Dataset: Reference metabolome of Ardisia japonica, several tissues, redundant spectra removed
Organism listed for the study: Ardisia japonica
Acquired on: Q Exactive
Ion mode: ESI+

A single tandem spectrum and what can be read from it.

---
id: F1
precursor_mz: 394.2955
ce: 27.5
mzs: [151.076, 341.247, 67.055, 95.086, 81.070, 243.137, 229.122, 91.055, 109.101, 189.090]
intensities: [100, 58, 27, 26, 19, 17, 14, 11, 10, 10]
ann: ["C9H11O2+", "C23H33O2+ (loss of 2 H2O + NH3)", "C5H7+", "C7H11+", "C6H9+", null, null, "C7H7+", "C8H13+", "C12H13O2+"]
-> Ion formula probably C23H40NO4+.
